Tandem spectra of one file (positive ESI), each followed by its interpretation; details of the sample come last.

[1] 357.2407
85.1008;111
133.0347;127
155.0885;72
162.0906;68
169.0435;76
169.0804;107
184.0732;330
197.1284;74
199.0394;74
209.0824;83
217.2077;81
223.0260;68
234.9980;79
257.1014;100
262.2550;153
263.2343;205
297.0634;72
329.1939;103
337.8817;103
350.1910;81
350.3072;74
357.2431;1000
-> Small ions: 85.1008 C6H13+. Retention time: 562 s.

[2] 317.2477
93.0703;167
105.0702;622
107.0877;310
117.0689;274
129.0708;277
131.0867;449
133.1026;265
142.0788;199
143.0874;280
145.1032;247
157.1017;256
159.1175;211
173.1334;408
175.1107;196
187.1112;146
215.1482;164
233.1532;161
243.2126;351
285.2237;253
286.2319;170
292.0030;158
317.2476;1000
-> Composition C21H33O2+; not identified further. Retention time: 564 s.

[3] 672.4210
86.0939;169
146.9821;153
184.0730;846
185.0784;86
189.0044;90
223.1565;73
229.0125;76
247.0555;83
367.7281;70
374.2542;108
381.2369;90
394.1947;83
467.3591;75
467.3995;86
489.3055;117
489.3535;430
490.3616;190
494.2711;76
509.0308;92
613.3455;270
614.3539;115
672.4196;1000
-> Best ion formula, uncertain: C33H64NNaO9P+. Class: Glycerophospholipids. Retention time: 557 s.
Annotated peaks: m/z 672.4196 precursor; m/z 613.3455 C30H55NaO9P+ loss of C3H9N; m/z 490.3616 C24H54NNaO5P+; m/z 489.3535 C28H50NaO5+; m/z 374.2542 C19H36NO6+; m/z 146.9821 C2H5NaO4P+

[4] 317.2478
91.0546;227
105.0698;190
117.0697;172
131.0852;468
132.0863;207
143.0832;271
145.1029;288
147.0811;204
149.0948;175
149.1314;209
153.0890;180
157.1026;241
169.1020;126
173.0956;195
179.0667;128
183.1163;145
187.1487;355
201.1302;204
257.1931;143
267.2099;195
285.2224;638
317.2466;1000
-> Composition C21H33O2+; not identified further. Retention time: 554 s.

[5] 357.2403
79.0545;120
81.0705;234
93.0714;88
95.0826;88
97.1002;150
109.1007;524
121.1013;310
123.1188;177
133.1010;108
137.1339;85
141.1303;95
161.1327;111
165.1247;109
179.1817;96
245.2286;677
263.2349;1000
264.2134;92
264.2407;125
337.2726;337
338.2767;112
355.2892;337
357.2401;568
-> Best ion formula, uncertain: C21H34NaO3+. A better scan would help confirm this. Retention time: 564 s.

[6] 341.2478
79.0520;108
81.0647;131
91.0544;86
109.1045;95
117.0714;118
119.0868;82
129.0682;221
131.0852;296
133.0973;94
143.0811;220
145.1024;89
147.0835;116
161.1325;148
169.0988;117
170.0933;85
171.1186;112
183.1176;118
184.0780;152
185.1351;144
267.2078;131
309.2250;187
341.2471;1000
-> Best ion formula, uncertain: C23H33O2+. Much of the strong signal is not assigned to this ion. Retention time: 559 s.

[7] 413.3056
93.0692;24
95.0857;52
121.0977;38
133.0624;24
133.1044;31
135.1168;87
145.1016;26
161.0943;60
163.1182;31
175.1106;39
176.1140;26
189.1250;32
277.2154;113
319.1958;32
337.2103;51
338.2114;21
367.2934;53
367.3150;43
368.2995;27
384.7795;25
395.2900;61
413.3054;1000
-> Likely formula C27H40O3 ([M+H]+, ion C27H41O3+). Retention time: 557 s.

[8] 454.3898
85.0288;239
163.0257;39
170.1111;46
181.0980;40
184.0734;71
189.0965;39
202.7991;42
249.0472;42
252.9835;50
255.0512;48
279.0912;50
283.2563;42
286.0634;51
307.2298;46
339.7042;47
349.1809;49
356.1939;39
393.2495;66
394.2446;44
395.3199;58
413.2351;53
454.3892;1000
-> Composition C27H52NO4+; not identified further. A better scan would help confirm this. Retention time: 555 s.

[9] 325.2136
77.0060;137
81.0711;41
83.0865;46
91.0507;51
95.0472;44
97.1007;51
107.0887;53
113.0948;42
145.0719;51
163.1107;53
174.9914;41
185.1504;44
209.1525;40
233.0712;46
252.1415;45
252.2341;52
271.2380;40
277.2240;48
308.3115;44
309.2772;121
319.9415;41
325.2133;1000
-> Composition C20H30NaO2+; not identified further. This ion alone may not settle the call. Retention time: 567 s.

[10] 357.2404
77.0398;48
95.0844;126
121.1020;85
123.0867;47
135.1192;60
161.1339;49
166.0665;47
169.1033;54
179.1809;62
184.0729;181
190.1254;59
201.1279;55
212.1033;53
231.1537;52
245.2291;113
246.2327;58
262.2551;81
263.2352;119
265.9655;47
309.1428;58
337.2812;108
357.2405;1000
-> Unknown. Retention time: 562 s.

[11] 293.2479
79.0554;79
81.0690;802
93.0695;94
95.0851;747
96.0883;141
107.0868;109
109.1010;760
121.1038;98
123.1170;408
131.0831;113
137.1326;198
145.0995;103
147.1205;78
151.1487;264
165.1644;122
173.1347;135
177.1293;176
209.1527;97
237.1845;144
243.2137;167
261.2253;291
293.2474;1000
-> Tentatively the lipid FA 18:3 methyl ester (C19H32O2, [M+H]+). Retention time: 554 s.
Annotated peaks: m/z 293.2474 precursor; m/z 237.1845 C15H25O2+ loss of C4H8; m/z 209.1527 C13H21O2+ loss of C6H12; m/z 165.1644 C12H21+; m/z 151.1487 C11H19+; m/z 137.1326 C10H17+; m/z 123.1170 C9H15+; m/z 109.1010 C8H13+; m/z 95.0851 C7H11+; m/z 93.0695 C7H9+; m/z 81.0690 C6H9+

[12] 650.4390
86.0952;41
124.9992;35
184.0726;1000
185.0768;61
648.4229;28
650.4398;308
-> Tentatively the lipid PC 25:1;O (C33H64NO9P, [M+H]+). Retention time: 553 s.
Annotated peaks: m/z 650.4398 precursor; m/z 184.0726 C5H15NO4P+

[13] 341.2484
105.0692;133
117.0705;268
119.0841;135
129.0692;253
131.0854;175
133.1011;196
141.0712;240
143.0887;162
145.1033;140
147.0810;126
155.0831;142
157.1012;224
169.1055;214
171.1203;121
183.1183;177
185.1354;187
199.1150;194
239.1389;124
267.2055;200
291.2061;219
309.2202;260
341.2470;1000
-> Small ions: 157.1012 C12H13+, 133.1011 C10H13+, 131.0854 C10H11+. Retention time: 557 s.

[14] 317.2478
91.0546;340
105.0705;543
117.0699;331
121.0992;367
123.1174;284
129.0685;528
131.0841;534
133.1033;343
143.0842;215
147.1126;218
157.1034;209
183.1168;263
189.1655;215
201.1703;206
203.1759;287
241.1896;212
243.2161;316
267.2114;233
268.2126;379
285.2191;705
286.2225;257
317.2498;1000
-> Small ions: 117.0699 C9H9+, 91.0546 C7H7+. Retention time: 566 s.

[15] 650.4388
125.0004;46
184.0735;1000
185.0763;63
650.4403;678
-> Tentatively the lipid PC 25:1;O (C33H64NO9P, [M+H]+). Retention time: 556 s.
Annotated peaks: m/z 650.4403 precursor; m/z 184.0735 C5H15NO4P+; m/z 125.0004 C2H6O4P+

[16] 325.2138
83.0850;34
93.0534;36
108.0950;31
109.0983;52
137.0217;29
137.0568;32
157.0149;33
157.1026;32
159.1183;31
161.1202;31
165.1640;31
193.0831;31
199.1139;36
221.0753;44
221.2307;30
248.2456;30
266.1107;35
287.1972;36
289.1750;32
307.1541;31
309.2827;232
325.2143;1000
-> Composition C20H30NaO2+; not identified further. This ion alone may not settle the call. Retention time: 568 s.

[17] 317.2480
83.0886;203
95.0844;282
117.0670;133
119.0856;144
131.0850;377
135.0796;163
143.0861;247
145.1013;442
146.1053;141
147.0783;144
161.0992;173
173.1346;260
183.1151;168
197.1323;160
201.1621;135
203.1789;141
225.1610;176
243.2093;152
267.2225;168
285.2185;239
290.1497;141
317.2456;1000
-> Best ion formula, uncertain: C21H33O2+. Retention time: 563 s.

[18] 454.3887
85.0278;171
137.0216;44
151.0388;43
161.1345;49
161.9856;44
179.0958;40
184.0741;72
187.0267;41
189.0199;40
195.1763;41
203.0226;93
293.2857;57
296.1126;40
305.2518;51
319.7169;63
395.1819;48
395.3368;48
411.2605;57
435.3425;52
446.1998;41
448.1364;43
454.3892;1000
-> Small ions: 85.0278 C4H5O2+. Retention time: 557 s.

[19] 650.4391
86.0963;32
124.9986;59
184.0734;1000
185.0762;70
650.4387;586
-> Tentatively the lipid PC 25:1;O (C33H64NO9P, [M+H]+). Retention time: 555 s.
Annotated peaks: m/z 650.4387 precursor; m/z 184.0734 C5H15NO4P+

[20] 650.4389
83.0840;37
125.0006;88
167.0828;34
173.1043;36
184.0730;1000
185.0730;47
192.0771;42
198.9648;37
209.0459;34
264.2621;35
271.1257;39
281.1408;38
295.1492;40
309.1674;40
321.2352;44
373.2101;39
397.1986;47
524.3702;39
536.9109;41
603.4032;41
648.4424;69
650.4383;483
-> Probably PC 25:1;O, C33H64NO9P, as [M+H]+. Retention time: 552 s.
Annotated peaks: m/z 650.4383 precursor; m/z 603.4032 C32H60O8P+ loss of CH5NO; m/z 397.1986 C17H34O8P+; m/z 184.0730 C5H15NO4P+; m/z 125.0006 C2H6O4P+

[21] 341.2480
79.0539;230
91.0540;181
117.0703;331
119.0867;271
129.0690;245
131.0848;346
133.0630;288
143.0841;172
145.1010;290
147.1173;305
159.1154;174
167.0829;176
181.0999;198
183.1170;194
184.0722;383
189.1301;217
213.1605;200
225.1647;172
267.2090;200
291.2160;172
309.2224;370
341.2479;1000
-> Precursor loses CH4O to 309.2224. Small ions: 145.1010 C11H13+, 117.0703 C9H9+, 91.0540 C7H7+, 79.0539 C6H7+. Retention time: 558 s.

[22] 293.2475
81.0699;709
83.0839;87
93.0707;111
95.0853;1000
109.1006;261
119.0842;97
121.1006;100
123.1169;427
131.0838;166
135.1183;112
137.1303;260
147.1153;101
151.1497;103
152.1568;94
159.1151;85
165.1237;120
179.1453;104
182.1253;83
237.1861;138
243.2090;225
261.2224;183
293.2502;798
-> Candidate ion formulas, none certain: C19H33O2+ 0.60. If right, neutral C19H32O2, [M+H]+. Under C19H33O2+: fragment formulas: 123.1169 C9H15+, 121.1006 C9H13+, 109.1006 C8H13+, 95.0853 C7H11+, 93.0707 C7H9+, 81.0699 C6H9+. Retention time: 555 s.

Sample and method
Source: Homo sapiens
Mass spectrometer: maXis 4G
Preparation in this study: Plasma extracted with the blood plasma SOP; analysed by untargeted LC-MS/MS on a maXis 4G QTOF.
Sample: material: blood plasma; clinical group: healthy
Dataset: Nobel twin study blood plasma
